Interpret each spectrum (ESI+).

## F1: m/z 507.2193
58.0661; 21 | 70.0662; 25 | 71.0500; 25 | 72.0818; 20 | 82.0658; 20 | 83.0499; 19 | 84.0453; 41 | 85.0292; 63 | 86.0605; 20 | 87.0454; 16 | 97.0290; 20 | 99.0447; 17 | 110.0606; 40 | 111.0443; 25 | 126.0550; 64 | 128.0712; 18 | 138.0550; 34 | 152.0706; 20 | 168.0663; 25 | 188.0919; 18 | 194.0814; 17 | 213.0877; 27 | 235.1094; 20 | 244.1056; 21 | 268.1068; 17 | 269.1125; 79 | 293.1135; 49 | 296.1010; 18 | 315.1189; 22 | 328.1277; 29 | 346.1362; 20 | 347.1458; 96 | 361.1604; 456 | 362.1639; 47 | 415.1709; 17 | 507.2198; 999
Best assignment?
Tentative composition C21H35N2O12+. It comes off at 2.0 min.
Peak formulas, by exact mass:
58.0661 = C3H8N+
70.0662 = C4H8N+
71.0500 = C4H7O+
72.0818 = C4H10N+
82.0658 = C5H8N+
83.0499 = C5H7O+
84.0453 = C4H6NO+
85.0292 = C4H5O2+
86.0605 = C4H8NO+
97.0290 = C5H5O2+
110.0606 = C6H8NO+
111.0443 = C6H7O2+
126.0550 = C6H8NO2+
138.0550 = C7H8NO2+
152.0706 = C8H10NO2+
168.0663 = C8H10NO3+
213.0877 = C9H13N2O4+
235.1094 = C12H15N2O3+
315.1189 = C13H19N2O7+
346.1362 = C11H24NO11+
347.1458 = C14H23N2O8+
361.1604 = C15H25N2O8+
507.2198 = C21H35N2O12+ precursor

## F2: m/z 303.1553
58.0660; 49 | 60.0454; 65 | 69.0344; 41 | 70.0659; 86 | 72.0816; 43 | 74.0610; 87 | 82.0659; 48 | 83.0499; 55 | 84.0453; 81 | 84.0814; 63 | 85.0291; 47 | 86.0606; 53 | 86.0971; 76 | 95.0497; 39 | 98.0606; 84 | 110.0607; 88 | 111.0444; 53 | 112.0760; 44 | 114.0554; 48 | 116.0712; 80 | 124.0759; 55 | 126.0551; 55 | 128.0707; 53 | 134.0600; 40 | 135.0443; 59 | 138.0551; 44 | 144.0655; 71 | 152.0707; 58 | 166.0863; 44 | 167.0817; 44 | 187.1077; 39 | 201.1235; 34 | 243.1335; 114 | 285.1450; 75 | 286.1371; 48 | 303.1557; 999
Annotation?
The ion is C13H23N2O6+. It comes off at 2.0 min.
Peak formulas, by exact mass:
58.0660 = C3H8N+
60.0454 = C2H6NO+
69.0344 = C4H5O+
70.0659 = C4H8N+
72.0816 = C4H10N+
74.0610 = C3H8NO+
82.0659 = C5H8N+
83.0499 = C5H7O+
84.0453 = C4H6NO+
84.0814 = C5H10N+
85.0291 = C4H5O2+
86.0606 = C4H8NO+
86.0971 = C5H12N+
95.0497 = C6H7O+
98.0606 = C5H8NO+
110.0607 = C6H8NO+
111.0444 = C6H7O2+
112.0760 = C6H10NO+
114.0554 = C5H8NO2+
116.0712 = C5H10NO2+
124.0759 = C7H10NO+
126.0551 = C6H8NO2+
128.0707 = C6H10NO2+
134.0600 = C8H8NO+
135.0443 = C8H7O2+
138.0551 = C7H8NO2+
144.0655 = C6H10NO3+
152.0707 = C8H10NO2+
166.0863 = C9H12NO2+
167.0817 = C8H11N2O2+
187.1077 = C8H15N2O3+
201.1235 = C9H17N2O3+
285.1450 = C13H21N2O5+ (H2O lost)
303.1557 = C13H23N2O6+ precursor

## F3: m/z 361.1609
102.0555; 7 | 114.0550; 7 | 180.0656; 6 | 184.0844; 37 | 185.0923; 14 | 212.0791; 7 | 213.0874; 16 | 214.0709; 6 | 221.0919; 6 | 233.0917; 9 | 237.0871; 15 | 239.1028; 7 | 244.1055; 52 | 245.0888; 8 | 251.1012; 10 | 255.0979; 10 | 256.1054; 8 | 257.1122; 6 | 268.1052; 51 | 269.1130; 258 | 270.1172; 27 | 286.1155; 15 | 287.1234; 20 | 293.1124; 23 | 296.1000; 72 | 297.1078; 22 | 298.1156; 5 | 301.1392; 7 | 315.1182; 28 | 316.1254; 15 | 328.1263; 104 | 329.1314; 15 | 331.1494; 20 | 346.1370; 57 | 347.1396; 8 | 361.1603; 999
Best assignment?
Likely formula C15H24N2O8 ([M+H]+, ion C15H25N2O8+). It comes off at 1.7 min.

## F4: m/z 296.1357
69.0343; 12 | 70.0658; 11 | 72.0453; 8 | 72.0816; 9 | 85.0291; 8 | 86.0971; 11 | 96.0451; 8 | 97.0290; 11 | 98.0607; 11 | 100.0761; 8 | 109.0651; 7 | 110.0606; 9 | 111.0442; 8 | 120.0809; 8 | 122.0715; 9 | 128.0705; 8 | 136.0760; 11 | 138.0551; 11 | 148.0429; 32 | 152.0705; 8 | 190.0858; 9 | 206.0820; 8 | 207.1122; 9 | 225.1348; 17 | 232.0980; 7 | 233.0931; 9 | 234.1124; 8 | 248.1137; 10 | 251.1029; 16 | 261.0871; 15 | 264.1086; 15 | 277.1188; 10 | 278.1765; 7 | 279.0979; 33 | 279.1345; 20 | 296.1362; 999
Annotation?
Tentative composition C12H18N5O4+. This spectrum alone may not be enough to confirm it. It comes off at 2.0 min.
Peak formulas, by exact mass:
69.0343 = C4H5O+
70.0658 = C4H8N+
72.0453 = C3H6NO+
72.0816 = C4H10N+
85.0291 = C4H5O2+
86.0971 = C5H12N+
96.0451 = C5H6NO+
97.0290 = C5H5O2+
98.0607 = C5H8NO+
100.0761 = C5H10NO+
109.0651 = C7H9O+
110.0606 = C6H8NO+
111.0442 = C6H7O2+
120.0809 = C8H10N+
122.0715 = C6H8N3+
128.0705 = C6H10NO2+
136.0760 = C8H10NO+
138.0551 = C7H8NO2+
152.0705 = C8H10NO2+
190.0858 = C9H10N4O+•
207.1122 = C9H13N5O+•
225.1348 = C10H17N4O2+ (C2HNO2 lost)
234.1124 = C11H14N4O2+•
277.1188 = C12H15N5O3+•
279.1345 = C12H17N5O3+•
296.1362 = C12H18N5O4+ precursor
Chance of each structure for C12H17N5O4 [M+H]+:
N6,N6-Dimethyladenosine, CN(C)c1ncnc2c1ncn2C1OC(CO)C(O)C1O 23%
something else 77%

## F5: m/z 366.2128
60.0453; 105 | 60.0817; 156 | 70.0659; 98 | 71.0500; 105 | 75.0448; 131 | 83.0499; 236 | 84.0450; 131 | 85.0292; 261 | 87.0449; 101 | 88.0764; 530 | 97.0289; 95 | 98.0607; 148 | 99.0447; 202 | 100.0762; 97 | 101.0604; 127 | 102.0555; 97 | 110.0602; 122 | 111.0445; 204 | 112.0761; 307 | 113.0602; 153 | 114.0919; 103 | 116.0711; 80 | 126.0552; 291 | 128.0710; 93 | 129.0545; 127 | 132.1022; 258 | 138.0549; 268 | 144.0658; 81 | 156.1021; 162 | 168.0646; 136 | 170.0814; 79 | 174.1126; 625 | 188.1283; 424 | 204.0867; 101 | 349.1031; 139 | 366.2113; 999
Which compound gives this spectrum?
Likely formula C16H31NO8 ([M+H]+, ion C16H32NO8+). It comes off at 2.0 min.
Peak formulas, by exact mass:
60.0453 = C2H6NO+
60.0817 = C3H10N+
70.0659 = C4H8N+
71.0500 = C4H7O+
75.0448 = C3H7O2+
83.0499 = C5H7O+
84.0450 = C4H6NO+
85.0292 = C4H5O2+
87.0449 = C4H7O2+
88.0764 = C4H10NO+
97.0289 = C5H5O2+
98.0607 = C5H8NO+
99.0447 = C5H7O2+
100.0762 = C5H10NO+
101.0604 = C5H9O2+
102.0555 = C4H8NO2+
110.0602 = C6H8NO+
111.0445 = C6H7O2+
112.0761 = C6H10NO+
113.0602 = C6H9O2+
114.0919 = C6H12NO+
116.0711 = C5H10NO2+
126.0552 = C6H8NO2+
128.0710 = C6H10NO2+
129.0545 = C6H9O3+
132.1022 = C6H14NO2+
138.0549 = C7H8NO2+
144.0658 = C6H10NO3+
156.1021 = C8H14NO2+
170.0814 = C8H12NO3+
174.1126 = C8H16NO3+
188.1283 = C9H18NO3+
204.0867 = C8H14NO5+
366.2113 = C16H32NO8+ precursor

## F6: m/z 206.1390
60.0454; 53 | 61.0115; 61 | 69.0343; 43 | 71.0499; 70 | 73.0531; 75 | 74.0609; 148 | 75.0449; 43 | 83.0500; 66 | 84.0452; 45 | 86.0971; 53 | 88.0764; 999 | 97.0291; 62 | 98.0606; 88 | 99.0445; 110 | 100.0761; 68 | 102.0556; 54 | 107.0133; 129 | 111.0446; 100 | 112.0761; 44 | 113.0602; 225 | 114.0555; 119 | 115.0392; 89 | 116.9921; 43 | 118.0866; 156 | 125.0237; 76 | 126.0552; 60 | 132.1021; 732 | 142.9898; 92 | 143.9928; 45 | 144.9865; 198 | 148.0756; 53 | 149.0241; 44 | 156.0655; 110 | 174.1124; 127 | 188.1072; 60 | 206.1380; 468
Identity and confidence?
Likely formula C9H19NO4 ([M+H]+, ion C9H20NO4+). It comes off at 2.0 min.
Peak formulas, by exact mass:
60.0454 = C2H6NO+
69.0343 = C4H5O+
71.0499 = C4H7O+
74.0609 = C3H8NO+
75.0449 = C3H7O2+
83.0500 = C5H7O+
84.0452 = C4H6NO+
86.0971 = C5H12N+
88.0764 = C4H10NO+
97.0291 = C5H5O2+
98.0606 = C5H8NO+
99.0445 = C5H7O2+
100.0761 = C5H10NO+
102.0556 = C4H8NO2+
111.0446 = C6H7O2+ (C3H13NO2 lost)
112.0761 = C6H10NO+ (C3H10O3 lost)
113.0602 = C6H9O2+ (C3H11NO2 lost)
118.0866 = C5H12NO2+ (C4H8O2 lost)
126.0552 = C6H8NO2+ (C3H12O2 lost)
132.1021 = C6H14NO2+ (C3H6O2 lost)
174.1124 = C8H16NO3+ (CH4O lost)
206.1380 = C9H20NO4+ precursor

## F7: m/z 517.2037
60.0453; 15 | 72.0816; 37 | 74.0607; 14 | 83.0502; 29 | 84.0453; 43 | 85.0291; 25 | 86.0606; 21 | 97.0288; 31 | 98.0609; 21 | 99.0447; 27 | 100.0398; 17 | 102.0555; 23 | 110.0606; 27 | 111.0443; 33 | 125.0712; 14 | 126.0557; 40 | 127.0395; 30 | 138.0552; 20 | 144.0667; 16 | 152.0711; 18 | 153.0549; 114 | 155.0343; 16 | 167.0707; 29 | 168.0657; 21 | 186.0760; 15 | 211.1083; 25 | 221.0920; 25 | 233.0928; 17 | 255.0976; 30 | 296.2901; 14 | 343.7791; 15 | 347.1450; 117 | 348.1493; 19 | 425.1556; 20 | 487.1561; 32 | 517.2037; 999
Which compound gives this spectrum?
Likely formula C22H32N2O12 ([M+H]+, ion C22H33N2O12+). A better scan would help confirm this. It comes off at 2.0 min.
Peak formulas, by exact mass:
60.0453 = C2H6NO+
72.0816 = C4H10N+
74.0607 = C3H8NO+
83.0502 = C5H7O+
84.0453 = C4H6NO+
85.0291 = C4H5O2+
86.0606 = C4H8NO+
97.0288 = C5H5O2+
98.0609 = C5H8NO+
99.0447 = C5H7O2+
100.0398 = C4H6NO2+
102.0555 = C4H8NO2+
110.0606 = C6H8NO+
111.0443 = C6H7O2+
125.0712 = C6H9N2O+
126.0557 = C6H8NO2+
127.0395 = C6H7O3+
138.0552 = C7H8NO2+
144.0667 = C6H10NO3+
152.0711 = C8H10NO2+
153.0549 = C8H9O3+
155.0343 = C7H7O4+
167.0707 = C9H11O3+
168.0657 = C8H10NO3+
186.0760 = C8H12NO4+
211.1083 = C10H15N2O3+
221.0920 = C11H13N2O3+
233.0928 = C12H13N2O3+
255.0976 = C11H15N2O5+
347.1450 = C14H23N2O8+
425.1556 = C19H25N2O9+ (C3H8O3 lost)
487.1561 = C20H27N2O12+ (C2H6 lost)
517.2037 = C22H33N2O12+ precursor

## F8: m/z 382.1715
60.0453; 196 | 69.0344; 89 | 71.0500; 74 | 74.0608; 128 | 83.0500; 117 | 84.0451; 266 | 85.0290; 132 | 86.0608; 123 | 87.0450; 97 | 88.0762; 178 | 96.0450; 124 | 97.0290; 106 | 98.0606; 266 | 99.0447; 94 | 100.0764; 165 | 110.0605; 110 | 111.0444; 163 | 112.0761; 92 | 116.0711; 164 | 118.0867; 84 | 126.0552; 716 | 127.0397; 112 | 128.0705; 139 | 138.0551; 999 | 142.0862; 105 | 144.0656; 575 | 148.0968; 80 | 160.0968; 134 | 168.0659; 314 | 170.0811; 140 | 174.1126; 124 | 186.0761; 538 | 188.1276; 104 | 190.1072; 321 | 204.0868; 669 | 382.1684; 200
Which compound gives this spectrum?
[M+H]+ of C15H27NO10; a weak lead is alpha-Fucp-(1->3)-GlcpNAcOMe, COC1OC(CO)C(O)C(OC2OC(C)C(O)C(O)C2O)C1NC(C)=O or something close to it. Likely class: Organooxygen compounds. It comes off at 1.7 min.
Peak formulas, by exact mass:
60.0453 = C2H6NO+
69.0344 = C4H5O+
71.0500 = C4H7O+
74.0608 = C3H8NO+
83.0500 = C5H7O+
84.0451 = C4H6NO+
85.0290 = C4H5O2+
86.0608 = C4H8NO+
87.0450 = C4H7O2+
88.0762 = C4H10NO+
96.0450 = C5H6NO+
97.0290 = C5H5O2+
98.0606 = C5H8NO+
99.0447 = C5H7O2+
100.0764 = C5H10NO+
110.0605 = C6H8NO+
111.0444 = C6H7O2+
112.0761 = C6H10NO+
116.0711 = C5H10NO2+
118.0867 = C5H12NO2+
126.0552 = C6H8NO2+
127.0397 = C6H7O3+
128.0705 = C6H10NO2+
138.0551 = C7H8NO2+
142.0862 = C7H12NO2+
144.0656 = C6H10NO3+
148.0968 = C6H14NO3+
160.0968 = C7H14NO3+
168.0659 = C8H10NO3+
170.0811 = C8H12NO3+
174.1126 = C8H16NO3+
186.0761 = C8H12NO4+
190.1072 = C8H16NO4+
204.0868 = C8H14NO5+
382.1684 = C15H28NO10+ precursor

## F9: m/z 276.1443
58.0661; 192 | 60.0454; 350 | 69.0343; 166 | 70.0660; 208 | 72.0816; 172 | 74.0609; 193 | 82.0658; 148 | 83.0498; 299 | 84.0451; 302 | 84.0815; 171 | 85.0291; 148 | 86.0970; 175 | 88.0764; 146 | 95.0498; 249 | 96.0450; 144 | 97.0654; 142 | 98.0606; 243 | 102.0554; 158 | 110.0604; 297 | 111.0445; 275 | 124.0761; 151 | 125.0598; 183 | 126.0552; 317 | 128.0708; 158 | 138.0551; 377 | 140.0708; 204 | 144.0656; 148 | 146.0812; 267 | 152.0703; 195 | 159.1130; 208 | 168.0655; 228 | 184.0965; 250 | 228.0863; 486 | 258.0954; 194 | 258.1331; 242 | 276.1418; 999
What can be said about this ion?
By mass alone: 159.1130 C7H15N2O2+, 146.0812 C6H12NO3+, 144.0656 C6H10NO3+, 140.0708 C7H10NO2+, 128.0708 C6H10NO2+, 126.0552 C6H8NO2+, 125.0598 C7H9O2+, 124.0761 C7H10NO+, 111.0445 C6H7O2+, 110.0604 C6H8NO+, 102.0554 C4H8NO2+, 98.0606 C5H8NO+, 97.0654 C6H9O+, 96.0450 C5H6NO+, 95.0498 C6H7O+, 88.0764 C4H10NO+, 86.0970 C5H12N+, 85.0291 C4H5O2+, 84.0815 C5H10N+, 84.0451 C4H6NO+, 83.0498 C5H7O+, 82.0658 C5H8N+, 74.0609 C3H8NO+, 72.0816 C4H10N+, 69.0343 C4H5O+. Commonly read as 86.0970 (leucine or isoleucine immonium), 84.0815 (lysine or pipecolate immonium), 84.0451 (glutamate or glutamine fragment), though other structures fit. No formula scored well. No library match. It comes off at 1.9 min.

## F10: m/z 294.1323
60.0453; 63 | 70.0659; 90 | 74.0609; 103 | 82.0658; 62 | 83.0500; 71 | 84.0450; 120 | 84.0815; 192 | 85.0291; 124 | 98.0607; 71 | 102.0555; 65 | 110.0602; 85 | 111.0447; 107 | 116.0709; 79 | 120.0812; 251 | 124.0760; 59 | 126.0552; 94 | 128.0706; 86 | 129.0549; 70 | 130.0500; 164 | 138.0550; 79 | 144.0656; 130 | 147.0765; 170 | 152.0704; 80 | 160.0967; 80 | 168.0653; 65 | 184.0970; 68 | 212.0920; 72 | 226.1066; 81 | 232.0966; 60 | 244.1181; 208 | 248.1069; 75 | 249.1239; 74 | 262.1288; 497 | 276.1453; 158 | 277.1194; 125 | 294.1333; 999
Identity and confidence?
By mass alone: 147.0765 C5H11N2O3+, 144.0656 C6H10NO3+, 138.0550 C7H8NO2+, 130.0500 C5H8NO3+, 129.0549 C6H9O3+, 128.0706 C6H10NO2+, 126.0552 C6H8NO2+, 124.0760 C7H10NO+, 120.0812 C8H10N+, 116.0709 C5H10NO2+, 111.0447 C6H7O2+, 110.0602 C6H8NO+, 102.0555 C4H8NO2+, 98.0607 C5H8NO+, 85.0291 C4H5O2+, 84.0815 C5H10N+, 84.0450 C4H6NO+, 83.0500 C5H7O+, 82.0658 C5H8N+, 70.0659 C4H8N+. Commonly read as 120.0812 (phenylalanine immonium), 84.0815 (lysine or pipecolate immonium), 84.0450 (glutamate or glutamine fragment), though other structures fit. No formula scored well. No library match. It comes off at 2.0 min.

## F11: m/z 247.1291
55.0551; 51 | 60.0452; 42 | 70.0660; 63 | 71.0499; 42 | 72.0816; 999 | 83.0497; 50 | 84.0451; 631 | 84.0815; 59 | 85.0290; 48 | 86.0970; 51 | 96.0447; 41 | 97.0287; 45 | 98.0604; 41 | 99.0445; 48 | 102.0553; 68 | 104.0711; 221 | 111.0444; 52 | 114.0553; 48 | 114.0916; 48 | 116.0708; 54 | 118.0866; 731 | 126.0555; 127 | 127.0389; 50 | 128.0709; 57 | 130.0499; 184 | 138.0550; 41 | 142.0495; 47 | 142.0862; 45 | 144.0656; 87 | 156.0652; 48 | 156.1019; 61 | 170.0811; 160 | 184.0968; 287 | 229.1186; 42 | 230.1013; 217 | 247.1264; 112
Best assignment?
[M+H]+ of C10H18N2O5; best candidate, uncertain: gamma-glutamylvaline, CC(C)C(NC(=O)CCC(N)C(=O)O)C(=O)O. Likely class: Carboxylic acids and derivatives. It comes off at 2.0 min.
Peak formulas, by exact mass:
55.0551 = C4H7+
60.0452 = C2H6NO+
70.0660 = C4H8N+
71.0499 = C4H7O+
72.0816 = C4H10N+
83.0497 = C5H7O+
84.0451 = C4H6NO+
84.0815 = C5H10N+
85.0290 = C4H5O2+
86.0970 = C5H12N+
96.0447 = C5H6NO+
97.0287 = C5H5O2+
98.0604 = C5H8NO+
99.0445 = C5H7O2+
102.0553 = C4H8NO2+
104.0711 = C4H10NO2+
111.0444 = C6H7O2+
114.0553 = C5H8NO2+
114.0916 = C6H12NO+
116.0708 = C5H10NO2+
118.0866 = C5H12NO2+
126.0555 = C6H8NO2+
127.0389 = C6H7O3+
128.0709 = C6H10NO2+
130.0499 = C5H8NO3+
138.0550 = C7H8NO2+
142.0495 = C6H8NO3+
142.0862 = C7H12NO2+
144.0656 = C6H10NO3+
156.0652 = C7H10NO3+ (C3H9NO2 lost)
156.1019 = C8H14NO2+ (C2H5NO3 lost)
170.0811 = C8H12NO3+ (C2H7NO2 lost)
184.0968 = C9H14NO3+ (CH5NO2 lost)
229.1186 = C10H17N2O4+ (H2O lost)
Chance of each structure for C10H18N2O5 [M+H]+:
gamma-glutamylvaline, CC(C)C(NC(=O)CCC(N)C(=O)O)C(=O)O 67%
2-amino-5-[[(1S)-1-carboxybutyl]amino]-5-oxopentanoic acid, CCCC(NC(=O)CCC(N)C(=O)O)C(=O)O 4%
something else 29%

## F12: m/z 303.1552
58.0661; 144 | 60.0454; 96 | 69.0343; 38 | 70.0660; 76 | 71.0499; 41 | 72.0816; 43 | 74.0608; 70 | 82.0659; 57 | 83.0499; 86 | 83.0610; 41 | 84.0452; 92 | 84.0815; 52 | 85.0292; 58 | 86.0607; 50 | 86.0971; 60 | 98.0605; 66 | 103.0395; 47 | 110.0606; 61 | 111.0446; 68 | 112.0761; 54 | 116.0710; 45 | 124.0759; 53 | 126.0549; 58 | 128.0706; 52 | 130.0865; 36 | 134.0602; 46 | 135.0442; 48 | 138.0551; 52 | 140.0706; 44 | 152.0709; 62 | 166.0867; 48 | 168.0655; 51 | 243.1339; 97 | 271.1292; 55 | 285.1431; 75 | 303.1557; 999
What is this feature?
Likely formula C13H22N2O6 ([M+H]+, ion C13H23N2O6+). It comes off at 1.8 min.
Peak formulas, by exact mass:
58.0661 = C3H8N+
60.0454 = C2H6NO+
69.0343 = C4H5O+
70.0660 = C4H8N+
71.0499 = C4H7O+
72.0816 = C4H10N+
74.0608 = C3H8NO+
82.0659 = C5H8N+
83.0499 = C5H7O+
83.0610 = C4H7N2+
84.0452 = C4H6NO+
84.0815 = C5H10N+
85.0292 = C4H5O2+
86.0607 = C4H8NO+
86.0971 = C5H12N+
98.0605 = C5H8NO+
103.0395 = C4H7O3+
110.0606 = C6H8NO+
111.0446 = C6H7O2+
112.0761 = C6H10NO+
116.0710 = C5H10NO2+
124.0759 = C7H10NO+
126.0549 = C6H8NO2+
128.0706 = C6H10NO2+
130.0865 = C6H12NO2+
134.0602 = C8H8NO+
135.0442 = C8H7O2+
138.0551 = C7H8NO2+
140.0706 = C7H10NO2+
152.0709 = C8H10NO2+
166.0867 = C9H12NO2+
168.0655 = C8H10NO3+
243.1339 = C11H19N2O4+ (C2H4O2 lost)
271.1292 = C12H19N2O5+ (CH4O lost)
303.1557 = C13H23N2O6+ precursor

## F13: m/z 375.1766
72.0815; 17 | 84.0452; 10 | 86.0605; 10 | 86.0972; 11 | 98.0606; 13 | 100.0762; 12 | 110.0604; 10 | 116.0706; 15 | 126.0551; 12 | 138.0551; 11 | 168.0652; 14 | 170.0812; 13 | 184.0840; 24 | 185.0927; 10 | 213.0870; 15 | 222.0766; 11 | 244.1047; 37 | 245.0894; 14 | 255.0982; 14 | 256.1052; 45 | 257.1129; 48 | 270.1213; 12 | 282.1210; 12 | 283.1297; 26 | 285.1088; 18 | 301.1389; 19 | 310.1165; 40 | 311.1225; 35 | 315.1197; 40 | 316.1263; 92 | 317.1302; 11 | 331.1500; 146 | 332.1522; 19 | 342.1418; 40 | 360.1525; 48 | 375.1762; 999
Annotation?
Likely formula C16H26N2O8 ([M+H]+, ion C16H27N2O8+). It comes off at 2.0 min.
Peak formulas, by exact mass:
72.0815 = C4H10N+
84.0452 = C4H6NO+
86.0605 = C4H8NO+
86.0972 = C5H12N+
98.0606 = C5H8NO+
100.0762 = C5H10NO+
110.0604 = C6H8NO+
116.0706 = C5H10NO2+
126.0551 = C6H8NO2+
138.0551 = C7H8NO2+
168.0652 = C8H10NO3+
170.0812 = C8H12NO3+
184.0840 = C8H12N2O3+•
185.0927 = C8H13N2O3+
213.0870 = C9H13N2O4+
255.0982 = C11H15N2O5+
256.1052 = C11H16N2O5+•
283.1297 = C13H19N2O5+ (C3H8O3 lost)
285.1088 = C12H17N2O6+ (C4H10O2 lost)
310.1165 = C14H18N2O6+•
315.1197 = C13H19N2O7+ (C3H8O lost)
331.1500 = C14H23N2O7+ (C2H4O lost)
360.1525 = C15H24N2O8+•
375.1762 = C16H27N2O8+ precursor

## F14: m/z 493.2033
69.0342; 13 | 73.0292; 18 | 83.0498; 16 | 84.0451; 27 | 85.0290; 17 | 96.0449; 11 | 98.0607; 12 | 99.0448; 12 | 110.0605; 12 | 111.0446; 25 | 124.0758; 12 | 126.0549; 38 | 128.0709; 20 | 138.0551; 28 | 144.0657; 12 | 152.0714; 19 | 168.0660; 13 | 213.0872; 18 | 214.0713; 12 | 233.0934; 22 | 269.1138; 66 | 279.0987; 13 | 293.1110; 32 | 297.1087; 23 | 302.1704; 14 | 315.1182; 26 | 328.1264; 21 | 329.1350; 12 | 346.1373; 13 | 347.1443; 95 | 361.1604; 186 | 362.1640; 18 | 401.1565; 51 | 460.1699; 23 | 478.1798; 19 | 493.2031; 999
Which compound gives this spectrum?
Likely formula C20H32N2O12 ([M+H]+, ion C20H33N2O12+). It comes off at 1.9 min.
Peak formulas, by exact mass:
69.0342 = C4H5O+
73.0292 = C3H5O2+
83.0498 = C5H7O+
84.0451 = C4H6NO+
85.0290 = C4H5O2+
96.0449 = C5H6NO+
98.0607 = C5H8NO+
99.0448 = C5H7O2+
110.0605 = C6H8NO+
111.0446 = C6H7O2+
124.0758 = C7H10NO+
126.0549 = C6H8NO2+
128.0709 = C6H10NO2+
138.0551 = C7H8NO2+
144.0657 = C6H10NO3+
152.0714 = C8H10NO2+
168.0660 = C8H10NO3+
213.0872 = C9H13N2O4+
214.0713 = C9H12NO5+
233.0934 = C12H13N2O3+
269.1138 = C12H17N2O5+
297.1087 = C13H17N2O6+
328.1264 = C14H20N2O7+•
329.1350 = C14H21N2O7+
361.1604 = C15H25N2O8+
401.1565 = C17H25N2O9+ (C3H8O3 lost)
460.1699 = C19H28N2O11+•
493.2031 = C20H33N2O12+ precursor

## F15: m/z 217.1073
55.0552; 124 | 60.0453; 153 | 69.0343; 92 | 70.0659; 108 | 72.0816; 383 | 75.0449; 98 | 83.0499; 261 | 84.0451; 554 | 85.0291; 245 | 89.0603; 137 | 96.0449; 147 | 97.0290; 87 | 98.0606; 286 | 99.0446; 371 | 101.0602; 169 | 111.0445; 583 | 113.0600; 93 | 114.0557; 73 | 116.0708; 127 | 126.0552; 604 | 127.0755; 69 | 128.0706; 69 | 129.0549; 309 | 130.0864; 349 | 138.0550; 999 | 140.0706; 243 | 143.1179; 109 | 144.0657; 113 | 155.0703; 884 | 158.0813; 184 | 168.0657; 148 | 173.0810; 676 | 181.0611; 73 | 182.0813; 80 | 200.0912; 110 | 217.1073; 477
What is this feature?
Mass differences fit C6H10O5 to 55.0552. By mass alone: 158.0813 C7H12NO3+, 144.0657 C6H10NO3+, 129.0549 C6H9O3+, 127.0755 C7H11O2+, 113.0600 C6H9O2+, 111.0445 C6H7O2+, 101.0602 C5H9O2+, 99.0446 C5H7O2+, 98.0606 C5H8NO+, 97.0290 C5H5O2+, 96.0449 C5H6NO+, 89.0603 C4H9O2+, 85.0291 C4H5O2+, 84.0451 C4H6NO+, 83.0499 C5H7O+, 75.0449 C3H7O2+, 72.0816 C4H10N+, 70.0659 C4H8N+. Commonly read as 84.0451 (glutamate or glutamine fragment), though other structures fit. No formula scored well. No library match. It comes off at 1.8 min.

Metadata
Source given for the study: environmental samples
Preparation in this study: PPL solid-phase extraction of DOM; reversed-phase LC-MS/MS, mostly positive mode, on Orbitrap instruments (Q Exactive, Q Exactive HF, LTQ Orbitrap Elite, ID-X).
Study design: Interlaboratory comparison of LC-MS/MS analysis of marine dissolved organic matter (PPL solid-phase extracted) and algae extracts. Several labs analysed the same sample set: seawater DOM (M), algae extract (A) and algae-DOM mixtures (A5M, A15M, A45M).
This injection: material: algae extract 15% in marine DOM; extract: PPL solid-phase extraction; method: laboratory 12
Data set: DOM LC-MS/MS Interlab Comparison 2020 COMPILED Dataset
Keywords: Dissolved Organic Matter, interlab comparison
